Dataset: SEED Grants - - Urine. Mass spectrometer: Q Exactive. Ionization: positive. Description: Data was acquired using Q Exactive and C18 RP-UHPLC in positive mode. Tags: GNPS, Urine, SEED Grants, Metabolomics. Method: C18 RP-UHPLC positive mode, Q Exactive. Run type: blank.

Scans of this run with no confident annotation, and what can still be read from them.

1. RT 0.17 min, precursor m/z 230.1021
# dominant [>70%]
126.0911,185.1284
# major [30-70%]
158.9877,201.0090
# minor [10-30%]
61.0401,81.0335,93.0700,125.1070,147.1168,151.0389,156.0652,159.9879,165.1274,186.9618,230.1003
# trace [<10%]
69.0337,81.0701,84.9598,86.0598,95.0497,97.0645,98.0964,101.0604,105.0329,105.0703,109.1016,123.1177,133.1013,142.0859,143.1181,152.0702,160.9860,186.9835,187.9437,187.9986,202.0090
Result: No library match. No formula scored well. Low-mass fragments fit 156.0652 C7H10NO3+, 152.0702 C8H10NO2+, 142.0859 C7H12NO2+, 126.0911 C7H12NO+, 125.1070 C7H13N2+, 105.0703 C8H9+, 98.0964 C6H12N+, 97.0645 C6H9O+, 95.0497 C6H7O+, 93.0700 C7H9+, 86.0598 C4H8NO+, 81.0701 C6H9+, 81.0335 C5H5O+, 69.0337 C4H5O+.

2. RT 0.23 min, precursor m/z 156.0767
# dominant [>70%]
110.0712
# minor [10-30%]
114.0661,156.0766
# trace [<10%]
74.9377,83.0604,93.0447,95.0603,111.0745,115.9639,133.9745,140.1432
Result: Likely histidine, NC(Cc1c[nH]cn1)C(=O)O (C6H9N3O2, [M+H]+). Class: Carboxylic acids and derivatives. (p = 0.88).
Chance of each structure for C6H9N3O2 [M+H]+: histidine, NC(Cc1c[nH]cn1)C(=O)O: 88% | none of these: 12%
Peak assignments: 156.0766 C6H10N3O2+ (precursor) | 114.0661 C4H8N3O+ (loss of C2H2O) | 110.0712 C5H8N3+ histidine immonium | 95.0603 C5H7N2+ (loss of CH3NO2)

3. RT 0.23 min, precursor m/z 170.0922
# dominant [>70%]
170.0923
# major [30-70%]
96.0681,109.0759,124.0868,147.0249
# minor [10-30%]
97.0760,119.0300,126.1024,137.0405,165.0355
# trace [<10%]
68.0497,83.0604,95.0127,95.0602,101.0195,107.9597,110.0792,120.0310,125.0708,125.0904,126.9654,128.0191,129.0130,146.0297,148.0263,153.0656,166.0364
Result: [M+H]+ of C7H11N3O2; best candidate, uncertain: 3-methylhistidine, Cn1cncc1CC(N)C(=O)O. Class: Carboxylic acids and derivatives. (p = 0.56).
Chance of each structure for C7H11N3O2 [M+H]+: 3-methylhistidine, Cn1cncc1CC(N)C(=O)O: 56% | 1-Methyl-L-histidine, Cn1cnc(CC(N)C(=O)O)c1: 19% | none of these: 25%
Peak assignments: 170.0923 C7H12N3O2+ (precursor) | 153.0656 C7H9N2O2+ (loss of NH3) | 126.1024 C6H12N3+ (loss of CO2) | 125.0708 C6H9N2O+ (loss of CH3NO) | 124.0868 C6H10N3+ (loss of CH2O2) | 109.0759 C6H9N2+ (loss of CH3NO2) | 97.0760 C5H9N2+ (loss of C2H3NO2) | 95.0127 C5H3O2+ (loss of C2H9N3) | 83.0604 C4H7N2+ (loss of C3H5NO2)

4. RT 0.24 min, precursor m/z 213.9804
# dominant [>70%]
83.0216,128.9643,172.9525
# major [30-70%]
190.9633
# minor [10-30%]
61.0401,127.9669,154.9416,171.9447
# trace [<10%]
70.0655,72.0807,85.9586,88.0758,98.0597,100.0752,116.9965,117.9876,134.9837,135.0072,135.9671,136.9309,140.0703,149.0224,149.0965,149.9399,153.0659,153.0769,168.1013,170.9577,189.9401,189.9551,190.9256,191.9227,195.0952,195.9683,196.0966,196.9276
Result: Reads as inorganic or metal-containing ion. (p = 0.80)

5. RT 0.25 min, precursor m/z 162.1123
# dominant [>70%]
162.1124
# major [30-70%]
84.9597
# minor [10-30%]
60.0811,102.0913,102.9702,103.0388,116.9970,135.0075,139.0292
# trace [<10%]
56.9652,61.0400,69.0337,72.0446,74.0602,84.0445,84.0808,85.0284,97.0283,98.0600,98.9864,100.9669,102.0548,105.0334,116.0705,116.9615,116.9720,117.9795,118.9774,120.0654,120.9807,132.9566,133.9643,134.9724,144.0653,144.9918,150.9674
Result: Ion formula probably C7H16NO3+.

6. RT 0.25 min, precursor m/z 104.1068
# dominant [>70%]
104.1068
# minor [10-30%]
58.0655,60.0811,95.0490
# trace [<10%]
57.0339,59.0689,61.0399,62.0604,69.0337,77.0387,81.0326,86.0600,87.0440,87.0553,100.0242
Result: Likely Choline, C[N+](C)(C)CCO (C5H14NO, [M]+). Class: Organonitrogen compounds. (p = 0.71).
Chance of each structure for C5H14NO [M]+: Choline, C[N+](C)(C)CCO: 71% | none of these: 29%
Peak assignments: 104.1068 C5H14NO+ (precursor) | 62.0604 C2H8NO+ (loss of C3H6) | 60.0811 C3H10N+ protonated trimethylamine | 58.0655 C3H8N+ dimethyliminium | 57.0339 C3H5O+ (loss of C2H9N)

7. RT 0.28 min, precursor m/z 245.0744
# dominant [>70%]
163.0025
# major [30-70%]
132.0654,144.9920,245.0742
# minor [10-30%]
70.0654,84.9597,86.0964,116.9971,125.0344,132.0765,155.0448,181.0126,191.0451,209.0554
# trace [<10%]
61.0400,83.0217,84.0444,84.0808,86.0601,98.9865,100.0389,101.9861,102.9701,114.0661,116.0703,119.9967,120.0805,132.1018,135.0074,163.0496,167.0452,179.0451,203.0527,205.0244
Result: Composition C7H14N2NaO6+; not identified further. Another ion of the same compound would help confirm this.

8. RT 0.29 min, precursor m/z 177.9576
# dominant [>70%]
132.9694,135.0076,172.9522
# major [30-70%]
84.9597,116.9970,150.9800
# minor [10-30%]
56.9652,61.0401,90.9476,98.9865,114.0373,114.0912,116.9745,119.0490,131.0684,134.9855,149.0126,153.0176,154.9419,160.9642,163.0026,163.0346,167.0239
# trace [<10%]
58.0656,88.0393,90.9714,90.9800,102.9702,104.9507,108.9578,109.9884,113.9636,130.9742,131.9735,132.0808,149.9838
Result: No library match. No formula scored well.

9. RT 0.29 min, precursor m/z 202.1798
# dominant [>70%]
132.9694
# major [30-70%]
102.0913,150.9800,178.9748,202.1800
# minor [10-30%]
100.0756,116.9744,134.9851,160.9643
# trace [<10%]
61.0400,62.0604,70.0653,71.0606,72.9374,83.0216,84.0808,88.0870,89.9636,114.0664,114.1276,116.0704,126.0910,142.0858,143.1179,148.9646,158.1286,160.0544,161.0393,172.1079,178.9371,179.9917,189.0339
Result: Ion formula probably C11H24NO2+. Much of the strong signal is not assigned to this ion.

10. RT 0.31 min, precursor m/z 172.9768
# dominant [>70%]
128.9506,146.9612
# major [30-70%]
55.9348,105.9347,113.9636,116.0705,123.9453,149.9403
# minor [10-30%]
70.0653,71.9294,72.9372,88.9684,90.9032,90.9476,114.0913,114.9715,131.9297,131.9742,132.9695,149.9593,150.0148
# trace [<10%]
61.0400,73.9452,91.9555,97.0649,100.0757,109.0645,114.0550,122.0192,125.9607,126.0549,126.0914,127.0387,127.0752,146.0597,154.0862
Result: Reads as inorganic or metal-containing ion. (p = 0.80)

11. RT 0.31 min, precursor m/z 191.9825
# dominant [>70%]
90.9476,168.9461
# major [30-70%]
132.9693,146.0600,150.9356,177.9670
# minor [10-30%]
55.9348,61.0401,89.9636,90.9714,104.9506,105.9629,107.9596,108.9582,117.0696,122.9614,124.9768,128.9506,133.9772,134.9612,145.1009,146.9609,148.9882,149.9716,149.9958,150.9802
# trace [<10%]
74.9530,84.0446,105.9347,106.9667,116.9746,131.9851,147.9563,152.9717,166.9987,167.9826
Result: Reads as inorganic or metal-containing ion. (p = 0.80)

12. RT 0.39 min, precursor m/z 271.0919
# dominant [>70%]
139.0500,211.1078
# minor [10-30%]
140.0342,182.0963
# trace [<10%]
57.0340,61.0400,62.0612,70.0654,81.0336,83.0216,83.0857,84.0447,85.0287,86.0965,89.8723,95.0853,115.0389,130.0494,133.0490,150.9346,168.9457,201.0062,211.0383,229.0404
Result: Likely formula C11H14N2O6 ([M+H]+, ion C11H15N2O6+). This scan alone may not settle the call. (p = 0.78).
Chance of each structure for C11H14N2O6 [M+H]+: 1 Beta-ribofuranosylpyridin-4-one 3-carboxamide, NC(=O)c1cn(C2OC(CO)C(O)C2O)ccc1=O: 13% | NC(=O)c1cccn(C2OC(CO)C(O)C2O)c1=O: 5% | none of these: 82%
Peak assignments: 140.0342 C6H6NO3+ | 139.0500 C6H7N2O2+ | 130.0494 C5H8NO3+ | 70.0654 C4H8N+

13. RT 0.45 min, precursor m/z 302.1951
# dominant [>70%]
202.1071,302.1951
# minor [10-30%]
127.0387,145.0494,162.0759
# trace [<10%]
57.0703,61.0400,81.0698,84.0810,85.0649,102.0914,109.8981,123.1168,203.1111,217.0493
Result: Likely CC1(C)CC(O)CC(C)(C)N1CCOC(=O)CCC(=O)O (C15H27NO5, [M+H]+). (p = 0.73).
Chance of each structure for C15H27NO5 [M+H]+: CC1(C)CC(O)CC(C)(C)N1CCOC(=O)CCC(=O)O: 73% | none of these: 27%
Peak assignments: 302.1951 C15H28NO5+ (precursor) | 202.1071 C9H16NO4+ | 162.0759 C6H12NO4+ | 145.0494 C6H9O4+ | 127.0387 C6H7O3+ | 123.1168 C9H15+ | 102.0914 C5H12NO+ | 85.0649 C5H9O+ | 57.0703 C4H9+

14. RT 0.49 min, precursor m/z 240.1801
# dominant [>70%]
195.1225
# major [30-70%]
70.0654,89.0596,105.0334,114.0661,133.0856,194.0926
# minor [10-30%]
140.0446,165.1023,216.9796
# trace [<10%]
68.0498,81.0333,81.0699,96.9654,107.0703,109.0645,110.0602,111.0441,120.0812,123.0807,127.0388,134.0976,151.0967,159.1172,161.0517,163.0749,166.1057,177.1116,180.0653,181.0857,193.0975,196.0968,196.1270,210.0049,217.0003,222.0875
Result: Composition C10H26NO5+; not identified further. This scan alone may not settle the call.

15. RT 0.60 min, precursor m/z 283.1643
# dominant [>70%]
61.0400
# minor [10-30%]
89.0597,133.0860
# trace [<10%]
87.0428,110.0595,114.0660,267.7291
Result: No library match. Tentative formulas, best first: C14H23N2O4+ 0.58. Top candidate: [M+H]+ of C14H22N2O4. Low-mass fragments fit 133.0860 C6H13O3+, 89.0597 C4H9O2+.

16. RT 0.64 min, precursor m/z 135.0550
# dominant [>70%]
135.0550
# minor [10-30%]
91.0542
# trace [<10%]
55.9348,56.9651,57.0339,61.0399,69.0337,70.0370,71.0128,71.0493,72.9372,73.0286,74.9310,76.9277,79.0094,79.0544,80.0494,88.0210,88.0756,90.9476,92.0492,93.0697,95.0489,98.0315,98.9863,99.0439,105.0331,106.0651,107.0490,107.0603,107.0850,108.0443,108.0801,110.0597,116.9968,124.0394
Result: Composition C7H7N2O+; not identified further.
